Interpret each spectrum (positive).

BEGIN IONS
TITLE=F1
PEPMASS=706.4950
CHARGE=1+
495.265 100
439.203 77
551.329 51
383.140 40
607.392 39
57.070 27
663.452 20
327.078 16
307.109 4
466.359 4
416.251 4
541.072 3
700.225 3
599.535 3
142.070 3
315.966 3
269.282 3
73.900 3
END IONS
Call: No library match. Candidate ion formulas, none certain: C44H69NO4P+ (score 0.19, explains 75%). RT 10.6 min.

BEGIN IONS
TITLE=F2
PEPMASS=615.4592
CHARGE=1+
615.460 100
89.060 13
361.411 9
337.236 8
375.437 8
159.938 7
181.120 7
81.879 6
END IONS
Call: Tentative composition C36H64NaO6+. RT 8.8 min.

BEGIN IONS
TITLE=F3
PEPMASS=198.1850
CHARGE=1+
115.964 100
133.975 77
198.185 65 precursor
163.148 52 C12H19+
83.086 47 C6H11+
97.101 30 C7H13+
181.158 25 C12H21O+
156.991 24
107.085 23 C8H11+
81.070 18 C6H9+
100.076 16 C5H10NO+
55.055 16 C4H7+
69.070 16 C5H9+
91.054 14 C7H7+
114.091 14 C6H12NO+
95.086 14 C7H11+
111.081 13 C7H11O+
74.938 12
97.065 12 C6H9O+
109.101 11 C8H13+
57.070 10 C4H9+
86.060 10 C4H8NO+
121.101 10 C9H13+
125.096 9 C8H13O+
93.070 8 C7H9+
123.117 7 C9H15+
128.107 6 C7H14NO+
92.948 6
174.992 6
135.117 5 C10H15+
139.112 5 C9H15O+
142.122 4 C8H16NO+
71.086 4 C5H11+
67.055 4
85.065 3
175.836 3
END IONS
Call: Ion formula C12H24NO+; adduct and structure open. RT 9.1 min.

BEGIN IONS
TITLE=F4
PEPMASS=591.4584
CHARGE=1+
339.250 100 C18H36NaO4+
591.459 76 precursor
311.220 20 C16H32NaO4+
123.042 7 C5H8NaO2+
554.743 5
275.200 5 C18H27O2+
85.930 4
59.900 4
END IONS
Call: Tentative composition C34H64NaO6+. RT 8.8 min.

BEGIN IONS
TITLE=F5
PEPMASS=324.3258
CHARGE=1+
324.326 100 precursor
83.086 65 C6H11+
97.101 51 C7H13+
69.070 50 C5H9+
57.070 37 C4H9+
289.289 32 C21H37+
95.085 31 C7H11+
307.299 31 C21H39O+
81.070 29 C6H9+
111.117 26 C8H15+
149.132 26 C11H17+
135.117 26 C10H15+
121.101 25 C9H13+
71.086 23 C5H11+
109.101 21 C8H13+
97.065 20 C6H9O+
114.091 20 C6H12NO+
111.080 17 C7H11O+
55.055 17 C4H7+
85.101 16 C6H13+
100.076 16 C5H10NO+
123.117 14 C9H15+
128.107 14 C7H14NO+
93.070 13 C7H9+
67.055 11 C5H7+
107.085 10 C8H11+
125.132 10 C9H17+
177.164 8 C13H21+
163.148 8 C12H19+
125.096 8 C8H13O+
139.112 8 C9H15O+
86.060 7 C4H8NO+
153.127 6 C10H17O+
142.122 6 C8H16NO+
191.179 5
137.132 5 C10H17+
END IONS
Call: Probably FA 21:1 amide, C21H41NO, as [M+H]+. RT 8.8 min.

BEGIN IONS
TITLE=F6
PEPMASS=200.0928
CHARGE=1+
136.050 100
200.093 65 precursor
159.066 52 C8H7N4+
160.074 47 C8H8N4+•
66.034 46 C4H4N+
118.040 44 C6H4N3+
109.040 24
177.008 12
133.063 10
173.082 9 C9H9N4+
132.056 8 C7H6N3+
177.077 5
67.029 4 C3H3N2+
150.066 3
81.045 3
122.071 3
56.050 3
121.063 2
158.998 2
113.035 2
120.056 2
END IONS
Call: Ion formula C10H10N5+; adduct and structure open. RT 11.5 min.

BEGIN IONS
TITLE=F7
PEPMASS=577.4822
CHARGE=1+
81.070 100 C6H9+
121.101 94 C9H13+
139.112 90 C9H15O+
95.085 71 C7H11+
69.070 69 C5H9+
203.127 62 C10H19O4+
97.101 59 C7H13+
67.054 57 C5H7+
93.070 46 C7H9+
83.086 44 C6H11+
109.101 30 C8H13+
577.487 27 precursor
55.055 27 C4H7+
107.086 26 C8H11+
559.472 25 C36H63O4+
119.085 25 C9H11+
123.116 24 C9H15+
147.116 22 C11H15+
111.117 21 C8H15+
57.070 21 C4H9+
133.101 19 C10H13+
375.363 18
391.357 18 C26H47O2+
105.070 18 C8H9+
161.132 17 C12H17+
125.096 17 C8H13O+
279.232 17 C18H31O2+
135.117 16 C10H15+
149.096 15 C10H13O+
79.054 15 C6H7+
97.065 15 C6H9O+
149.132 14 C11H17+
137.132 14 C10H17+
85.101 14 C6H13+
71.086 13 C5H11+
131.085 13 C10H11+
END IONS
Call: A weak lead: FA 36:3;O4, C36H66O6, [M+H-H2O]+. RT 8.8 min.

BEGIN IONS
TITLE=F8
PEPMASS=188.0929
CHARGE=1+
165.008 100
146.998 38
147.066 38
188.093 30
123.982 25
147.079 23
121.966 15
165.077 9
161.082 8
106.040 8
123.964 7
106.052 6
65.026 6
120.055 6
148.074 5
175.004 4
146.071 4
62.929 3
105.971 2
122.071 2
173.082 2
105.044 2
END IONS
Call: Tentative composition C9H10N5+. The call may need more than this one scan. Some main peaks are unassigned, so the spectrum may be mixed. RT 11.4 min.

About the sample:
Species: Homo sapiens
Acquired on: Q Exactive
Preparation in this study: Positive mode LC-MS/MS on Q Exactive with C8, C18 or polar C18 columns.
Study design: Plasma and cerebrospinal fluid from people with HIV-associated neurocognitive disorder were analysed on a Q Exactive with three different LC columns (C8, C18, polar C18). The design is a column comparison test rather than a biological comparison.
Method: positive mode, C18 column, Q Exactive
Title: HIV-Associated Neurocognitive Disorder Column Test
Keywords: HIV, plasma, CSF, C18, C18 polar
